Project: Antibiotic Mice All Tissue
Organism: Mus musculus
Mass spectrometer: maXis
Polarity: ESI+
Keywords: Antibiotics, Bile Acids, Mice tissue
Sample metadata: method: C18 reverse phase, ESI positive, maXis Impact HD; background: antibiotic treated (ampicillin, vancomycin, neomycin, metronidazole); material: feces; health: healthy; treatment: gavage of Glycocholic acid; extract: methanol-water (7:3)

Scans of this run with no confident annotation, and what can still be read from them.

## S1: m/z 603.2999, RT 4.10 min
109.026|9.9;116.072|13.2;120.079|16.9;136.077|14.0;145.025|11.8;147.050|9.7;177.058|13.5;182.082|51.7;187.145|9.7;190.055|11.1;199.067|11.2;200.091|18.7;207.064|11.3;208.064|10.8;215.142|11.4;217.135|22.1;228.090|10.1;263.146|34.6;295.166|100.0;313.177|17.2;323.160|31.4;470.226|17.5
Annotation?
Likely formula C30H42N4O9 ([M+H]+, ion C30H43N4O9+). Likely class: Carboxylic acids and derivatives. A better scan would help confirm this. Confidence 0.83.

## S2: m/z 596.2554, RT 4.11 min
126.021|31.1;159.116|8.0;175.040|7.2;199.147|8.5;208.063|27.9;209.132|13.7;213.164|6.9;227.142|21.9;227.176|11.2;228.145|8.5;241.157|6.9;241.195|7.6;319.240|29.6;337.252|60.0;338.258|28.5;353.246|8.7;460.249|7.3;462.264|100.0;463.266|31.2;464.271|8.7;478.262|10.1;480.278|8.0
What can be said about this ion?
Fragment formulas: 337.252 C24H33O+, 319.240 C24H31+, 208.063 C7H14NO4S+, 126.021 C2H8NO3S+. Tentatively 3-Sulfocholyltaurine, CC(CCC(=O)NCCS(=O)(=O)O)C1CCC2C3C(O)CC4CC(OS(=O)(=O)O)CCC4(C)C3CC(O)C12C or a related isomer (C26H45NO10S2, [M+H]+). Likely class: Steroids and steroid derivatives. Confidence 0.52.
Ranked candidates for C26H45NO10S2 [M+H]+: 3-Sulfocholyltaurine, CC(CCC(=O)NCCS(=O)(=O)O)C1CCC2C3C(O)CC4CC(OS(=O)(=O)O)CCC4(C)C3CC(O)C12C (40%); CC(CCC(=O)NCCS(=O)(=O)O)C1CCC2C3C(OS(=O)(=O)O)CC4CC(O)CCC4(C)C3CC(O)C12C (13%); CC(CCC(=O)NCCS(=O)(=O)O)C1CCC2C3C(OS(=O)(=O)O)C(O)C4CC(O)CCC4(C)C3CCC12C (6%); none of these (41%)

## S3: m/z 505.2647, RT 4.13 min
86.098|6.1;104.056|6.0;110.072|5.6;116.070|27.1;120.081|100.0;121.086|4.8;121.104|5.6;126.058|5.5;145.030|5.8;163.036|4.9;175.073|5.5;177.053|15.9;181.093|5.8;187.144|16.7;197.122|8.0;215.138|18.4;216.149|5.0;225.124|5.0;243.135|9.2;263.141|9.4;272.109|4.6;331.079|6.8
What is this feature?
Assigned ions: 216.149 C13H18N3+, 215.138 C10H19N2O3+, 187.144 C9H19N2O2+, 181.093 C4H13N4O4+, 120.081 C8H10N+, 116.070 C5H10NO2+. Tentative composition C25H37N4O7+. Confidence 0.54.

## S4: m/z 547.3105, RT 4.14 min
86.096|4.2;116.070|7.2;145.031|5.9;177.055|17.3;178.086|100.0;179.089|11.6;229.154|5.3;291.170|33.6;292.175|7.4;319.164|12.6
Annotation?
Likely formula C28H42N4O7 ([M+H]+, ion C28H43N4O7+). Confidence 0.78.

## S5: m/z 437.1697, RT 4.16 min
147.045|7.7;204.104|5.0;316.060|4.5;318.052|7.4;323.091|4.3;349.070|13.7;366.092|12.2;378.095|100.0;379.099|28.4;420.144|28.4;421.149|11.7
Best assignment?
Neutral losses: NH3 to 420.144, C3H9N to 378.095. Ranked ion formulas (unconfirmed): C16H29N4O8S+ (score 0.32, explains 68%).

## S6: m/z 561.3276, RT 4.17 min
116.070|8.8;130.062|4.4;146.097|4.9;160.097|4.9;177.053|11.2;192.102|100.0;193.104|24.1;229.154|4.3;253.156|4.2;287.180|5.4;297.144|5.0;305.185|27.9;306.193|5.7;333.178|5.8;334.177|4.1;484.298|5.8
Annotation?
Fragments: 305.185 C17H25N2O3+, 192.102 C11H14NO2+, 116.070 C5H10NO2+. Likely formula C29H44N4O7 ([M+H]+, ion C29H45N4O7+). Confidence 0.89.

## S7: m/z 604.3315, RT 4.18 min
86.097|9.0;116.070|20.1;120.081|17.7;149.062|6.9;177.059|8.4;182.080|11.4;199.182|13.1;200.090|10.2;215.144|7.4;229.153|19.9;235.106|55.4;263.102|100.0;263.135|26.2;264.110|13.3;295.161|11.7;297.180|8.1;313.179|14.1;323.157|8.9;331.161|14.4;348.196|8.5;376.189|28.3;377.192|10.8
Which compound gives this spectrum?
Fragment formulas: 331.161 C13H23N4O6+, 263.135 C9H19N4O5+, 263.102 C13H15N2O4+, 235.106 C12H15N2O3+, 120.081 C8H10N+, 116.070 C5H10NO2+. Likely formula C30H45N5O8 ([M+H]+, ion C30H46N5O8+). Confidence 0.78.

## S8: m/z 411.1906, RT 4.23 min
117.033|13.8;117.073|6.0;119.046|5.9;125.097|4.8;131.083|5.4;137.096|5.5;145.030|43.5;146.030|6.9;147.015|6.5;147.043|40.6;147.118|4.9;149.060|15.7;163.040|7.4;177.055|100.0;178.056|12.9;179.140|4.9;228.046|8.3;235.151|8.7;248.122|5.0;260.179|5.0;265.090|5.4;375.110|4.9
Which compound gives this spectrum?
Tentative composition C23H27N2O5+. A better scan would help confirm this.

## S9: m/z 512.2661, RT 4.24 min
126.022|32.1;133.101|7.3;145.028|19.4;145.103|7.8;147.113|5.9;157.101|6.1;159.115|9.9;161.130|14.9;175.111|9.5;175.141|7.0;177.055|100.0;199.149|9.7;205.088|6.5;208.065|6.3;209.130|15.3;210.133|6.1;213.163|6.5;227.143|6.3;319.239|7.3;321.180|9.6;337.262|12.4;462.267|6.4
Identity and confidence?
Ion formula C26H42NO7S+; adduct and structure open. Likely class: Steroids and steroid derivatives. A better scan would help confirm this. Confidence 0.94.

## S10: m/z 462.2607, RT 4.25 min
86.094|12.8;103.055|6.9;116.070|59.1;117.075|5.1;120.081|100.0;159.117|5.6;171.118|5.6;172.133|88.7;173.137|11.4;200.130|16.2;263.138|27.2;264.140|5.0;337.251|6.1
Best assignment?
Assigned ions: 172.133 C9H18NO2+, 120.081 C8H10N+. Tentative composition C24H36N3O6+. Confidence 0.57.

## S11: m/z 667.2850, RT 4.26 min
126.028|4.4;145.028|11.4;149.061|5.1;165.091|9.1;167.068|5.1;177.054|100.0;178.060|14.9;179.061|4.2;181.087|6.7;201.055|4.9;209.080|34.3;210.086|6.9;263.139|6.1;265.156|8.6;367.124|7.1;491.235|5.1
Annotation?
Assigned ions: 209.080 C11H13O4+, 177.054 C10H9O3+. Tentative composition C35H43N2O11+. Confidence 0.75.

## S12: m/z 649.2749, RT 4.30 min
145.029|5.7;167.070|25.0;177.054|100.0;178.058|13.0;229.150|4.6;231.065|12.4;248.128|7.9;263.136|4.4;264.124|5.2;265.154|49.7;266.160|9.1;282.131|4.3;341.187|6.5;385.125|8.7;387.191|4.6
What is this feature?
Likely formula C35H40N2O10 ([M+H]+, ion C35H41N2O10+). A better scan would help confirm this. Confidence 0.77.

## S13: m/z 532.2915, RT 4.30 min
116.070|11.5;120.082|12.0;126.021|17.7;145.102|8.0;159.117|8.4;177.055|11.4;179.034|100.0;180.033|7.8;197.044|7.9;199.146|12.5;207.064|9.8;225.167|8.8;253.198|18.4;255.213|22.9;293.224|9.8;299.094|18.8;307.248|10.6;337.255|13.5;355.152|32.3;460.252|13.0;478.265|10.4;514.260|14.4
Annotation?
Tentative composition C26H46NO8S+. A better scan would help confirm this. Confidence 0.88.
Ranked candidates for C26H45NO8S [M+H]+: CC(CCC(=O)NCCS(=O)(=O)O)C1CCC2(O)C3C(O)CC4CC(O)CC(O)C4(C)C3CCC12C (12%); CCC12CCC(O)CC1C(O)C(O)C1C3CCC(C(C)CCC(=O)NCCS(=O)(=O)O)C3C(O)CC12 (12%); CC(CCC(=O)NCCS(=O)(=O)O)C1CCC2C3C(O)CC4C(O)C(O)CCC4(C)C3CC(O)C12C (9%); none of these (67%)

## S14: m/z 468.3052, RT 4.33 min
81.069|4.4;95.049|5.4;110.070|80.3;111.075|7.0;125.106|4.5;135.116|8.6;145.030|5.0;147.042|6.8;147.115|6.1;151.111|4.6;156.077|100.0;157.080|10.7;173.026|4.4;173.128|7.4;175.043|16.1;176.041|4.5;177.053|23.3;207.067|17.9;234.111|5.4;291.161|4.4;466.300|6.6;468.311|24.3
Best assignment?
Peaks explained: 156.077 C6H10N3O2+, 135.116 C10H15+, 110.070 C5H8N3+. Tentative composition C24H42N3O6+. Likely class: Carboxylic acids and derivatives. Confidence 0.54.

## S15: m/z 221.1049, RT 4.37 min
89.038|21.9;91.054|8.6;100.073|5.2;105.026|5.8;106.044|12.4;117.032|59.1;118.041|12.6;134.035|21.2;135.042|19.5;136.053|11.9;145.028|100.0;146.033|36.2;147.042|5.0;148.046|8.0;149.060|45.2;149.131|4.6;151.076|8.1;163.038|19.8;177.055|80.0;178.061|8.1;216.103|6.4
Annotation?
Likely calcium adduct ion: CaC6H19N3O3+. Confidence 0.62.

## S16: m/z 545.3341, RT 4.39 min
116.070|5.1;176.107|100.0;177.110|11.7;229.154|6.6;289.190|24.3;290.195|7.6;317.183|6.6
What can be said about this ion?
Main product ions: 289.190 C17H25N2O2+, 229.154 C11H21N2O3+, 176.107 C11H14NO+, 116.070 C5H10NO2+. Likely formula C29H44N4O6 ([M+H]+, ion C29H45N4O6+). Confidence 0.78.

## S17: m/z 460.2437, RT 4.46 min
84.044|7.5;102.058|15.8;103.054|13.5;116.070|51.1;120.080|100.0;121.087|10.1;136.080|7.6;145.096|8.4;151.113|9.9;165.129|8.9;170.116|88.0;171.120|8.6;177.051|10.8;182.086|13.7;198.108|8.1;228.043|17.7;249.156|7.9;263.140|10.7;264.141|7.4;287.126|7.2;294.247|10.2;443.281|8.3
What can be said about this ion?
Fragment formulas: 263.140 C14H19N2O3+, 177.051 C5H9N2O5+, 170.116 C9H16NO2+, 120.080 C8H10N+, 116.070 C5H10NO2+, 103.054 C8H7+. Tentative composition C24H34N3O6+. Confidence 0.54.

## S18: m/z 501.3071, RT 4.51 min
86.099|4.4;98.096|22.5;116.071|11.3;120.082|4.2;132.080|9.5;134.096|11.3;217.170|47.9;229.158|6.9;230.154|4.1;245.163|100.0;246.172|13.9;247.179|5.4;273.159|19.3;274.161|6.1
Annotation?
Low-mass fragments fit 134.096 C9H12N+, 116.071 C5H10NO2+, 98.096 C6H12N+.

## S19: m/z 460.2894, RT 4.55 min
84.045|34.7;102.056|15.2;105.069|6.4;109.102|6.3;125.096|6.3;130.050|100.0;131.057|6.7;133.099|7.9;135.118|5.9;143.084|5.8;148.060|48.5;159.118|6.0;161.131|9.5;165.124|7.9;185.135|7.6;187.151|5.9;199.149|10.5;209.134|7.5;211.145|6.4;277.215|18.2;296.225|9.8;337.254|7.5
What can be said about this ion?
Likely formula C23H41NO8 ([M+H]+, ion C23H42NO8+). Likely class: Carboxylic acids and derivatives. A better scan would help confirm this. Confidence 0.78.

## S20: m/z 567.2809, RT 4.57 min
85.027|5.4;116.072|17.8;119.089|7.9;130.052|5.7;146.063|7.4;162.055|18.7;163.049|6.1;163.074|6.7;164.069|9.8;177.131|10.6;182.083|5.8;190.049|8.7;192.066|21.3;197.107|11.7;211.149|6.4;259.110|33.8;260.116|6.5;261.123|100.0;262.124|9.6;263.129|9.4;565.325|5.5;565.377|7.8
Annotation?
Fragments: 261.123 C14H17N2O3+, 197.107 C13H13N2+, 192.066 C10H10NO3+, 162.055 C9H8NO2+. Tentative composition C30H39N4O7+. Confidence 0.59.
Ranked candidates for C30H38N4O7 [M+H]+: CC1CN(C(C)CO)C(=O)c2cccc(NC(=O)C3CC3)c2OC1CN(C)Cc1ccc(C(=O)NCC(=O)O)cc1 (in silico) (10%); CC1CN(C(C)CO)C(=O)c2cc(NC(=O)C3CC3)ccc2OC1CN(C)Cc1ccc(C(=O)NCC(=O)O)cc1 (in silico) (4%); none of these (86%)

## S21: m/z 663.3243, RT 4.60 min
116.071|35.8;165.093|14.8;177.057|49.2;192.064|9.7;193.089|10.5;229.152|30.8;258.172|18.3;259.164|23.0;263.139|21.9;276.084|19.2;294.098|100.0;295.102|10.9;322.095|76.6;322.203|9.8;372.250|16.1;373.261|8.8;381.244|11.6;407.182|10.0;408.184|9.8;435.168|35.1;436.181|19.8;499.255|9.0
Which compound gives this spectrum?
Not annotated.

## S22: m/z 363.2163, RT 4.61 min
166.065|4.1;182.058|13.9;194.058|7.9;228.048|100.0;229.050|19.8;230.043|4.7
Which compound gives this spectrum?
Tentative composition C21H31O5+. A better scan would help confirm this. Some main peaks are unassigned, so the spectrum may be mixed.
